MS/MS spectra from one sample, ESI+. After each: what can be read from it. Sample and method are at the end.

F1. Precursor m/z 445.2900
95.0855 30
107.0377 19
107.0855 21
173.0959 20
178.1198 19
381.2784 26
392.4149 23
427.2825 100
Small ions: 107.0855 C8H11+, 95.0855 C7H11+. RT 4.5 min.

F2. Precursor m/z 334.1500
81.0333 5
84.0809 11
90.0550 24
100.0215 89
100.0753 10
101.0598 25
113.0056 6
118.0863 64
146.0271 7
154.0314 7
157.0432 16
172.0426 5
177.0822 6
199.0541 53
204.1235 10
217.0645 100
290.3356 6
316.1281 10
Small ions: 118.0863 C5H12NO2+, 101.0598 C5H9O2+, 90.0550 C3H8NO2+, 84.0809 C5H10N+, 81.0333 C5H5O+. RT 0.5 min.

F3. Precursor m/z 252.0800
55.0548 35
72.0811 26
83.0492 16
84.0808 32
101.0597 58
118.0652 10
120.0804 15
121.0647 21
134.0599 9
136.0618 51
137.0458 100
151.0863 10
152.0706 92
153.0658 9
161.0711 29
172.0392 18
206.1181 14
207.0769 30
Small ions: 153.0658 C7H9N2O2+, 152.0706 C8H10NO2+, 121.0647 C8H9O+, 120.0804 C8H10N+, 118.0652 C8H8N+, 84.0808 C5H10N+, 83.0492 C5H7O+, 72.0811 C4H10N+, 55.0548 C4H7+. RT 0.4 min.

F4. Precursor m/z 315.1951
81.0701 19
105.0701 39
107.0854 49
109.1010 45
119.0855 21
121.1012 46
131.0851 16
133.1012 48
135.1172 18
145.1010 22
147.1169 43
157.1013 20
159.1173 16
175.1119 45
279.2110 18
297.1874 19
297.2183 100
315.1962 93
The ion is C20H27O3+. (p = 1.00). RT 4.0 min.
Peak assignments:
  81.0701 = C6H9+
  105.0701 = C8H9+
  107.0854 = C8H11+
  109.1010 = C8H13+
  119.0855 = C9H11+
  121.1012 = C9H13+
  131.0851 = C10H11+
  133.1012 = C10H13+
  135.1172 = C10H15+
  145.1010 = C11H13+
  147.1169 = C11H15+
  157.1013 = C12H13+
  159.1173 = C12H15+
  175.1119 = C12H15O+
  315.1962 = C20H27O3+ precursor

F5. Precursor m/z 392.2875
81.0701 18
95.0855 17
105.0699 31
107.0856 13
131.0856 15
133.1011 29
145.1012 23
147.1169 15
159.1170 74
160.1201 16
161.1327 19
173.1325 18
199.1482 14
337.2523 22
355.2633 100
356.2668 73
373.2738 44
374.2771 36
Ion C24H39O4+, likely [M+H]+ of C24H38O4; structure open. Likely class: Steroids and steroid derivatives. The selected precursor is its M+1 isotope peak. (p = 0.76). RT 5.3 min.

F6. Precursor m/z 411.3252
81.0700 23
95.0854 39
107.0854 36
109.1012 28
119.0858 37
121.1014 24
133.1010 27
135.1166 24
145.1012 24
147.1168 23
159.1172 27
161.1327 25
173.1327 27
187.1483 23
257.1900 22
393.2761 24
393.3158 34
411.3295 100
Neutral losses: H2O to 393.3158. Small ions: 173.1327 C13H17+, 161.1327 C12H17+, 159.1172 C12H15+, 147.1168 C11H15+, 145.1012 C11H13+, 135.1166 C10H15+, 133.1010 C10H13+, 121.1014 C9H13+, 119.0858 C9H11+, 109.1012 C8H13+, 107.0854 C8H11+, 95.0854 C7H11+, 81.0700 C6H9+. RT 4.7 min.

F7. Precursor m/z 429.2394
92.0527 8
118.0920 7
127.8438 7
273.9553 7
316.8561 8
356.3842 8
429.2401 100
The ion is C24H38KO4+. Another ion of the same compound would help confirm this. RT 5.4 min.

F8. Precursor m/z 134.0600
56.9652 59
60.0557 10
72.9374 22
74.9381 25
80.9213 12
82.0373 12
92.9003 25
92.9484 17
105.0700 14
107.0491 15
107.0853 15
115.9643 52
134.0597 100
Best ion formula, uncertain: C8H8NO+. May be an in-source fragment. RT 1.5 min.

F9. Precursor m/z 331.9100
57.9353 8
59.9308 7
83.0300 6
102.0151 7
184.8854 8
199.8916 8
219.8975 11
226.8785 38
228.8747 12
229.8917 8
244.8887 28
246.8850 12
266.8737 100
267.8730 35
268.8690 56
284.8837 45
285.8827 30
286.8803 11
Likely inorganic or metal-containing ion. (p = 0.80). RT 11.9 min.

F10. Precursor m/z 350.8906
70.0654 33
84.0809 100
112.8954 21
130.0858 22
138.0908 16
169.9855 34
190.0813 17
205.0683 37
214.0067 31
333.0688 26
Small ions: 84.0809 C5H10N+, 70.0654 C4H8N+. RT 0.3 min.

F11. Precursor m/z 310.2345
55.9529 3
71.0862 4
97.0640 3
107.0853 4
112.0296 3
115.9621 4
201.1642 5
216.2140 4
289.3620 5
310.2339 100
The ion is C16H33NNaO3+. Another ion of the same compound would help confirm this. RT 5.1 min.

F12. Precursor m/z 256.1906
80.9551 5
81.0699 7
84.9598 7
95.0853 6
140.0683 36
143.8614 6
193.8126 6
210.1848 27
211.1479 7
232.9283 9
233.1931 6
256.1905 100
Best ion formula, uncertain: C14H26NO3+. RT 4.4 min.

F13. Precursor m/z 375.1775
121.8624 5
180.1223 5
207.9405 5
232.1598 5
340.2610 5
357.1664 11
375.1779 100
Best ion formula, uncertain: C19H28NaO6+. RT 3.3 min.

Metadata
Sample origin: Rattus norvegicus
Instrument: Q Exactive
Sample: material: cecum; extract: 50% MeOH; method: C18 reverse phase, positive mode, Q Exactive; setting: site MI
Data set: CMI - SEED - Cecum Metabolomics
